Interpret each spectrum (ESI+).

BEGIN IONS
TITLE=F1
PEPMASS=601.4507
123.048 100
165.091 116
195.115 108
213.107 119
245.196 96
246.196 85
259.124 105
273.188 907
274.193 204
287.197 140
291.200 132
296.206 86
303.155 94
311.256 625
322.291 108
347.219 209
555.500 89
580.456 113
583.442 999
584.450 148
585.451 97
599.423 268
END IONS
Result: Best ion formula, uncertain: C37H61O6+. A better scan would help confirm this. RT 8.4 min.

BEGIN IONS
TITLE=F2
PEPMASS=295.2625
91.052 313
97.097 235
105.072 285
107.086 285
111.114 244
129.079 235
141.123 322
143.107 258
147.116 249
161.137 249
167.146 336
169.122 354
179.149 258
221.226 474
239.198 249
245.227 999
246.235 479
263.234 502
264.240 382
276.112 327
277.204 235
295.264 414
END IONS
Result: Likely formula C19H34O2 ([M+H]+, ion C19H35O2+). Much of the strong signal is not assigned to this ion. RT 8.4 min.

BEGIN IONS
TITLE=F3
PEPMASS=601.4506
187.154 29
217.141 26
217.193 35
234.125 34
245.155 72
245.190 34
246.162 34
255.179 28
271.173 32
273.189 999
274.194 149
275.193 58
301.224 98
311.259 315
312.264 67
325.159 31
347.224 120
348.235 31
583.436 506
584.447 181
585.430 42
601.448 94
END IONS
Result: Best ion formula, uncertain: C34H65O6S+. (p = 0.57). RT 8.4 min.
Fragment ions: 583.436: C34H63O5S+ (loss of H2O); 347.224: C18H35O4S+; 311.259: C19H35O3+; 273.189: C15H29O2S+

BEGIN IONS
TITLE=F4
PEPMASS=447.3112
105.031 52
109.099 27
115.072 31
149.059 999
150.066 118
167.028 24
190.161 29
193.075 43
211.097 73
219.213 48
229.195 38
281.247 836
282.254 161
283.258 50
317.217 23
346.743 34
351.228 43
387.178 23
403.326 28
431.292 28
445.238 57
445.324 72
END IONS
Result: Likely formula C27H42O5 ([M+H]+, ion C27H43O5+). Likely class: Benzene and substituted derivatives. A better scan would help confirm this. (p = 0.89). RT 8.4 min.
Possible structures for C27H42O5 [M+H]+ (probability): CCCCCCC=CCCCCCCCC(=O)OCCOCCOC(=O)c1ccccc1 (in silico) 0.17; something else 0.83
Fragment ions: 281.247: C18H33O2+; 211.097: C11H15O4+; 149.059: C9H9O2+

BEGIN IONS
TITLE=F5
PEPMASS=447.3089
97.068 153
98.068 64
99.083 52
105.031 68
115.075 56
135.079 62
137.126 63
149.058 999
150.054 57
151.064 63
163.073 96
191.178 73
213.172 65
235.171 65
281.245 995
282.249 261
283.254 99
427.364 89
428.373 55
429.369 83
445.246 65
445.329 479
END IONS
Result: Best ion formula, uncertain: C27H43O5+. Much of the strong signal is not assigned to this ion. RT 8.4 min.

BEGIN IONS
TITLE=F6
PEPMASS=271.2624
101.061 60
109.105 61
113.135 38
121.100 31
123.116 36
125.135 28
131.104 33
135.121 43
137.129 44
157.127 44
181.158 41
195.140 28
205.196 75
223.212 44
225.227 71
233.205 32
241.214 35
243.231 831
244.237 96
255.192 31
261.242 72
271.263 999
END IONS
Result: Tentatively Ethyl pentadecanoate, CCCCCCCCCCCCCCC(=O)OCC or a related isomer (C17H34O2, [M+H]+). (p = 0.68). RT 8.5 min.
Possible structures for C17H34O2 [M+H]+ (probability): Ethyl pentadecanoate, CCCCCCCCCCCCCCC(=O)OCC 0.68; something else 0.32
Fragment ions: 271.263: C17H35O2+ precursor; 243.231: C15H31O2+ (loss of C2H4); 241.214: C15H29O2+ (loss of C2H6); 205.196: C15H25+ (loss of C2H10O2); 123.116: C9H15+

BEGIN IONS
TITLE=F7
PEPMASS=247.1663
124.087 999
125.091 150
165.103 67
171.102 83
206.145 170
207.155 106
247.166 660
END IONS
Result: The ion is C12H19N6+. A better scan would help confirm this. (p = 0.97). RT 8.4 min.
Fragment ions: 247.166: C12H19N6+ precursor; 124.087: C6H10N3+

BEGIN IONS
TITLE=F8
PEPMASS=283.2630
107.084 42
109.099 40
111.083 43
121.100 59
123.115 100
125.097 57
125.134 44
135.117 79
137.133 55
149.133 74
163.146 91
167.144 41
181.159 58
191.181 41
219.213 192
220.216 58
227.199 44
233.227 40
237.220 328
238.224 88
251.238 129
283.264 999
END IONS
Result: A weak lead: FA 17:1 methyl ester, C18H34O2, [M+H]+. A better scan would help confirm this. (p = 0.54). RT 8.4 min.
Fragment ions: 283.264: C18H35O2+ precursor; 251.238: C17H31O+ (loss of CH4O); 237.220: C16H29O+ (loss of C2H6O); 233.227: C17H29+ (loss of CH6O2); 227.199: C14H27O2+ (loss of C4H8); 181.159: C12H21O+; 149.133: C11H17+; 137.133: C10H17+; 135.117: C10H15+; 121.100: C9H13+; 107.084: C8H11+

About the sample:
Sample origin: Homo sapiens
Mass spectrometer: maXis
Preparation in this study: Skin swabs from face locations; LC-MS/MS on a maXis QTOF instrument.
Treatment: Colgate facial cleanser
Time: day 1, 4 hours after first use
Material: facial skin swab
Project: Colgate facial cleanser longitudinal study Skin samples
